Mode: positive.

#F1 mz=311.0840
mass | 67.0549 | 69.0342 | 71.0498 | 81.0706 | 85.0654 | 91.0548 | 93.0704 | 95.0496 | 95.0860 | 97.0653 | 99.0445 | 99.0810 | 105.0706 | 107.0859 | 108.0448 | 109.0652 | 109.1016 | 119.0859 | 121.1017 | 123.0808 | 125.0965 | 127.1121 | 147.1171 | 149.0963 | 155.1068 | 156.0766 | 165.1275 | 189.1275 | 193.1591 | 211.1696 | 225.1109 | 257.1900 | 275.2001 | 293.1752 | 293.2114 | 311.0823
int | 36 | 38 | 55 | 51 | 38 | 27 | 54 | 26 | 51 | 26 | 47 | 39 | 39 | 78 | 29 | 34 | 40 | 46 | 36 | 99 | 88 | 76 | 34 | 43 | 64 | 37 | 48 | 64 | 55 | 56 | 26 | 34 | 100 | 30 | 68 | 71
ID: Best ion formula, uncertain: C12H15N4O4S+. A better scan would help confirm this. Estimated probability 0.82. Retention time: 245 s.
Assigned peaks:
- 67.0549 C5H7+
- 69.0342 C4H5O+
- 71.0498 C4H7O+
- 81.0706 C6H9+
- 85.0654 C5H9O+
- 91.0548 C7H7+
- 93.0704 C7H9+
- 95.0496 C6H7O+
- 95.0860 C7H11+
- 97.0653 C6H9O+
- 99.0445 C5H7O2+
- 99.0810 C6H11O+
- 105.0706 C8H9+
- 107.0859 C8H11+
- 108.0448 C6H6NO+
- 109.0652 C7H9O+
- 109.1016 C8H13+
- 119.0859 C9H11+ loss of C3H4N4O4S
- 121.1017 C9H13+ loss of C3H2N4O4S
- 123.0808 C8H11O+ loss of C4H4N4O3S
- 125.0965 C8H13O+ loss of C4H2N4O3S
- 149.0963 C10H13O+ loss of C2H2N4O3S
- 155.1068 C9H15O2+ loss of C3N4O2S
- 156.0766 C6H10N3O2+ loss of C6H5NO2S
- 189.1275 C11H15N3+•
- 225.1109 C10H15N3O3+•
- 311.0823 precursor

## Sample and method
Source given for the study: chemicals
Instrument: Q Exactive Plus
Setting: Floor surface
Dose: 10 uM
Time: 45 min
Material: carnitine
Project: Swabbing Project Massive Documents data
Accession: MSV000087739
